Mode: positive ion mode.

MsmsSpectrum(id="S1", prec_mz=332.2177, charge="1+", ms2=[(72.0810, 1362, "C4H10N+"), (74.0602, 609, "C3H8NO+"), (75.0555, 284), (84.0445, 306), (84.0809, 2856, "C5H10N+"), (85.0842, 202), (86.0965, 614, "C5H12N+"), (101.0709, 1163, "C4H9N2O+"), (128.1068, 665, "C7H14NO+"), (129.1020, 542, "C6H13N2O+"), (132.1017, 253), (149.0598, 528, "C9H9O2+"), (169.0607, 242), (173.1285, 10000, "C8H17N2O2+"), (174.1318, 459), (177.0675, 363), (201.1232, 2559, "C9H17N2O3+"), (204.0239, 272)])
-> Ion C15H30N3O5+, likely [M+H]+ of C15H29N3O5; structure open. Estimated probability 0.95. Observed at 99 s.
Ranked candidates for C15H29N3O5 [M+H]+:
- 0.20 Thr-Val-Leu, CC(C)CC(NC(=O)C(NC(=O)C(N)C(C)O)C(C)C)C(=O)O
- 0.14 Thr-Val-Ile, CCC(C)C(NC(=O)C(NC(=O)C(N)C(C)O)C(C)C)C(=O)O
- 0.66 not listed

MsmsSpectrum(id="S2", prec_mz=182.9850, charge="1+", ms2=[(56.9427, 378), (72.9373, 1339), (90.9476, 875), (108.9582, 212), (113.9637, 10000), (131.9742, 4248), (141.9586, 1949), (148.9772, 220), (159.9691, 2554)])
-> Reads as inorganic or metal-containing ion. Estimated probability 0.80. Observed at 100 s.

MsmsSpectrum(id="S3", prec_mz=358.1968, charge="1+", ms2=[(70.0654, 8940, "C4H8N+"), (72.0810, 855, "C4H10N+"), (86.0965, 3123, "C5H12N+"), (89.0596, 522, "C4H9O2+"), (102.0550, 333), (103.0391, 436, "C4H7O3+"), (116.0706, 339), (130.0862, 10000, "C6H12NO2+"), (131.0898, 284), (142.1228, 610, "C8H16NO+"), (148.0605, 345), (183.1131, 1019, "C9H15N2O2+"), (183.1494, 1073, "C10H19N2O+"), (201.1232, 1318, "C9H17N2O3+"), (211.1434, 693, "C11H19N2O2+"), (227.1038, 288), (229.1185, 308), (245.1129, 6162, "C10H17N2O5+"), (246.1168, 409), (358.1979, 1094, "C16H28N3O6+ precursor")])
-> Tentatively Ile-Pro-Glu, CCC(C)C(N)C(=O)N1CCCC1C(=O)NC(CCC(=O)O)C(=O)O or a related isomer (C16H27N3O6, [M+H]+). Estimated probability 0.52. Observed at 100 s.
Ranked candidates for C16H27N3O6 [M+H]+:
- 0.12 Ile-Pro-Glu, CCC(C)C(N)C(=O)N1CCCC1C(=O)NC(CCC(=O)O)C(=O)O
- 0.10 Leu-Pro-Glu, CC(C)CC(N)C(=O)N1CCCC1C(=O)NC(CCC(=O)O)C(=O)O
- 0.78 not listed

MsmsSpectrum(id="S4", prec_mz=328.2219, charge="1+", ms2=[(70.0654, 10000, "C4H8N+"), (71.0687, 302), (72.0810, 1328, "C4H10N+"), (73.0286, 473, "C3H5O2+"), (84.0807, 569, "C5H10N+"), (86.0964, 2661, "C5H12N+"), (89.0597, 2522), (116.0706, 1176, "C5H10NO2+"), (133.0858, 1201), (169.1335, 805, "C9H17N2O+"), (177.1120, 272), (183.1492, 1016, "C10H19N2O+"), (185.1646, 418, "C10H21N2O+"), (197.1285, 570, "C10H17N2O2+"), (202.0262, 299), (211.1440, 854, "C11H19N2O2+"), (215.1391, 9751, "C10H19N2O3+"), (216.1425, 523), (229.1546, 4529, "C11H21N2O3+ (loss of C5H9NO)"), (230.1584, 261), (283.1748, 409), (328.2234, 1549, "C16H30N3O4+ precursor")])
-> Tentatively Ile-Pro-Val, CCC(C)C(N)C(=O)N1CCCC1C(=O)NC(C(=O)O)C(C)C or a related isomer (C16H29N3O4, [M+H]+). Estimated probability 0.52. Observed at 101 s.
Ranked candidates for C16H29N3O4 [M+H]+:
- 0.18 Diprotin B, CC(C)CC(NC(=O)C1CCCN1C(=O)C(N)C(C)C)C(=O)O
- 0.12 CCC(C)C(NC(=O)C1CCCN1C(=O)C(N)C(C)C)C(=O)O
- 0.11 Ile-Pro-Val, CCC(C)C(N)C(=O)N1CCCC1C(=O)NC(C(=O)O)C(C)C
- 0.04 Leu-Pro-Val, CC(C)CC(N)C(=O)N1CCCC1C(=O)NC(C(=O)O)C(C)C
- 0.55 not listed

MsmsSpectrum(id="S5", prec_mz=344.2288, charge="1+", ms2=[(70.0654, 10000), (72.0810, 3909), (86.0965, 2947), (89.0597, 9956, "C4H9O2+"), (98.0603, 564), (116.0706, 883), (130.0864, 341), (133.0859, 6392, "C6H13O3+"), (134.0809, 1425), (144.0657, 493), (168.1379, 344), (177.1123, 1591, "C8H17O4+"), (183.1493, 1445), (211.1440, 1447), (213.1234, 874), (214.1180, 1001), (229.1189, 455), (231.1339, 9116), (232.1373, 424), (246.1452, 499), (326.2062, 344), (327.2010, 3113, "C14H31O8+ (loss of NH3)")])
-> Composition C14H34NO8+; not identified further. Class: Organooxygen compounds. A better scan would help confirm this. Estimated probability 0.91. Observed at 101 s.

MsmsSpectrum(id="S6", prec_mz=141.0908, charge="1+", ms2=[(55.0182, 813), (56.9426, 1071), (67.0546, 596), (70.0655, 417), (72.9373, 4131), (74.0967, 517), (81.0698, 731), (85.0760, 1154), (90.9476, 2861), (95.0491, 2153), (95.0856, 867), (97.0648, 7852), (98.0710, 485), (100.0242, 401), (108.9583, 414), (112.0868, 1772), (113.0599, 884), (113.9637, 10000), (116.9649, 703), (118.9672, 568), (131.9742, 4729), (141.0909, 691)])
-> Composition C8H13O2+; not identified further. Much of the strong signal is not assigned to this ion. Observed at 102 s.

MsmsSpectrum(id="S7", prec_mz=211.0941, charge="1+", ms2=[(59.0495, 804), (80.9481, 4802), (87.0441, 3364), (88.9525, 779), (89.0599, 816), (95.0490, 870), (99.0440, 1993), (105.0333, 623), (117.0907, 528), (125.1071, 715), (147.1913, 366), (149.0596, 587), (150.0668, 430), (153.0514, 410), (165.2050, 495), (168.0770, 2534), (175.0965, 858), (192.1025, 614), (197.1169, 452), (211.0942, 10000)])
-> Tentative composition C9H16NaO4+. A better scan would help confirm this. Observed at 104 s.

MsmsSpectrum(id="S8", prec_mz=257.1493, charge="1+", ms2=[(81.0700, 200), (84.0445, 5210, "C4H6NO+"), (86.0965, 10000, "C5H12N+"), (89.0597, 1471, "C4H9O2+"), (102.0916, 706, "C5H12NO+"), (123.1172, 256), (129.0660, 861, "C5H9N2O2+"), (133.0862, 638, "C6H13O3+"), (140.1069, 255), (141.0662, 742, "C6H9N2O2+"), (146.1175, 5469, "C7H16NO2+"), (197.1283, 6274, "C10H17N2O2+ (loss of C2H4O2)"), (198.1322, 450), (225.1244, 553, "C11H17N2O3+ (loss of CH4O)"), (239.1496, 659), (257.1501, 970, "C12H21N2O4+ precursor")])
-> Ion C12H21N2O4+, likely [M+H]+ of C12H20N2O4; structure open. Class: Carboxylic acids and derivatives. Estimated probability 0.71. Observed at 105 s.
Ranked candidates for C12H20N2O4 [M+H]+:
- 0.18 Pyroglutamylleucine methyl ester, COC(=O)C(CC(C)C)NC(=O)C1CCC(=O)N1
- 0.82 not listed

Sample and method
Source given for the study: environmental samples
Mass spectrometer: Q Exactive
Preparation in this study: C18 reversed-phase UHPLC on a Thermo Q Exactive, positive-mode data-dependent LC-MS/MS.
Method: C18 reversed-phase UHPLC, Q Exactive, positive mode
Title: EMP 500 Metabolomics
Tags: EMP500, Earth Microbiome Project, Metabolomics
